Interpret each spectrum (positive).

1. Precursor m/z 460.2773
{"m_z": [86.0960, 127.0858, 130.0506, 132.1023, 142.0860, 147.0767, 169.0977, 173.1289, 183.1126, 187.1087, 187.1436, 188.1124, 197.1287, 201.1240, 202.1270, 215.1042, 229.1202, 247.1297], "rel": [28, 7, 8, 9, 10, 15, 7, 18, 7, 100, 11, 9, 7, 68, 7, 17, 13, 18], "assignment": ["C5H12N+", "C6H11N2O+", "C5H8NO3+", "C6H14NO2+", "C7H12NO2+", "C5H11N2O3+", "C8H13N2O2+", "C8H17N2O2+", "C9H15N2O2+", "", "C9H19N2O2+", "", "C10H17N2O2+", "C9H17N2O3+", "", "C12H13N3O+•", "C13H15N3O+•", "C10H19N2O5+"]}
Identity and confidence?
Tentative composition C20H38N5O7+. This ion alone may not settle the call. tR 3.7 min.

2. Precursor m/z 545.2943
{"m_z": [86.0961, 129.1033, 143.1181, 159.1134, 171.1131, 173.0560, 199.1799, 201.1236, 215.1402, 229.1171, 230.0771, 240.1323, 286.1416, 297.1555, 315.1668, 343.1607, 428.2504, 545.2968], "rel": [100, 21, 54, 18, 39, 21, 22, 46, 29, 26, 43, 21, 39, 70, 64, 99, 66, 21], "assignment": ["C5H12N+", "", "C7H15N2O+", "C7H15N2O2+", "C8H15N2O2+", "", "C11H23N2O+", "C9H17N2O3+", "", "", "C8H12N3O5+", "", "", "", "C13H23N4O5+", "C14H23N4O6+", "C19H34N5O6+", "precursor"]}
What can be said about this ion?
Tentative composition C23H41N6O9+. The call may need more than this one scan. tR 3.6 min.

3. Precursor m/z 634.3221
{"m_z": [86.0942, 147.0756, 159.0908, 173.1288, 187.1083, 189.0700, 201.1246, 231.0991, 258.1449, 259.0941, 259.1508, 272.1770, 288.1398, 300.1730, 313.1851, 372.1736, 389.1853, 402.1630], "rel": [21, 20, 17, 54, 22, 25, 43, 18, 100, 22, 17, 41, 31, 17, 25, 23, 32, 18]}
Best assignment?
Small ions: 159.0908 C10H11N2+, 147.0756 C5H11N2O3+. Commonly read as 159.0908 (tryptophan immonium), though other structures fit. tR 3.7 min.

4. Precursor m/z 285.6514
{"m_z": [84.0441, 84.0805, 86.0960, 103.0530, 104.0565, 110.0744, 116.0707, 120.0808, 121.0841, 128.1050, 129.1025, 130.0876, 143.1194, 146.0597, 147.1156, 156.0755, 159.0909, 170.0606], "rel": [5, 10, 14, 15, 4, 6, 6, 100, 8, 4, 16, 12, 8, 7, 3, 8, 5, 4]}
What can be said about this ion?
Small ions: 84.0805 C5H10N+, 84.0441 C4H6NO+. tR 3.5 min.

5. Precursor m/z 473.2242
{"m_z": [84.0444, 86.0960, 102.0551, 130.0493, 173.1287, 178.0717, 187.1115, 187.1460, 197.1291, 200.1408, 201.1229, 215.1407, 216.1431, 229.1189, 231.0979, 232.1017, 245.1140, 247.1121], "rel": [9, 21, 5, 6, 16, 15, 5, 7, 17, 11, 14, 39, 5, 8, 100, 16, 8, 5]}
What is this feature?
Small ions: 130.0493 C5H8NO3+, 86.0960 C5H12N+, 84.0444 C4H6NO+. Commonly read as 86.0960 (leucine or isoleucine immonium), though other structures fit. tR 3.3 min.

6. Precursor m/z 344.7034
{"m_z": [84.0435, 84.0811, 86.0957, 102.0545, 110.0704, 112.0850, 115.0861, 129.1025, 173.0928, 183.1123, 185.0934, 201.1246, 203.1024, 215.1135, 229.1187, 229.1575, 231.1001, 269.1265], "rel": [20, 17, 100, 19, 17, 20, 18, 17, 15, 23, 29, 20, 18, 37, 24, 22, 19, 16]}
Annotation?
Small ions: 129.1025 C6H13N2O+, 115.0861 C5H11N2O+, 110.0704 C5H8N3+, 102.0545 C4H8NO2+, 86.0957 C5H12N+, 84.0811 C5H10N+, 84.0435 C4H6NO+. Commonly read as 110.0704 (histidine immonium), 86.0957 (leucine or isoleucine immonium), 84.0811 (lysine or pipecolate immonium), though other structures fit. tR 3.3 min.

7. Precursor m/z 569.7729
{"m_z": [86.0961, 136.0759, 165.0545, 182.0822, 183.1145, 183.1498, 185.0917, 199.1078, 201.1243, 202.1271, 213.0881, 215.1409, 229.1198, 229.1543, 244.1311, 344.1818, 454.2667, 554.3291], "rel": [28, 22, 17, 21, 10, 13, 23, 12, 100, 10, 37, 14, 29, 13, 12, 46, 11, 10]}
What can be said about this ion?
Small ions: 136.0759 C8H10NO+, 86.0961 C5H12N+. Commonly read as 136.0759 (tyrosine immonium), 86.0961 (leucine or isoleucine immonium), though other structures fit. tR 3.9 min.

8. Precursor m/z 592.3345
{"m_z": [86.0958, 120.0807, 129.1021, 136.0759, 173.1286, 183.1496, 184.1529, 201.1236, 211.1446, 212.1472, 215.1385, 229.1196, 295.1671, 296.1682, 298.1786, 300.1575, 392.2181, 393.2218], "rel": [10, 3, 5, 4, 23, 100, 12, 13, 53, 7, 3, 4, 13, 3, 5, 3, 49, 10], "assignment": ["C5H12N+", "", "C6H13N2O+", "C8H10NO+", "C8H17N2O2+", "C10H19N2O+", "", "C9H17N2O3+", "C11H19N2O2+", "", "", "", "C18H21N3O+•", "", "", "", "C20H30N3O5+", ""]}
What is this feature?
Tentatively CC(C)CC(N)C(=O)NC(Cc1ccc(O)cc1)C(=O)N1CCCC1C(=O)NC(CC(C)C)C(=O)NC(CO)C(=O)O or a related isomer (C29H45N5O8, [M+H]+). tR 3.9 min.

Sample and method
Organism or sample type: Kyphosus vaigiensis
MS platform: maXis
Preparation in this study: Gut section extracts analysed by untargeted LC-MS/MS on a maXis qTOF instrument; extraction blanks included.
Treatment: Sargassum diet
Setting: farmed
Material: gut (foregut or midgut)
Data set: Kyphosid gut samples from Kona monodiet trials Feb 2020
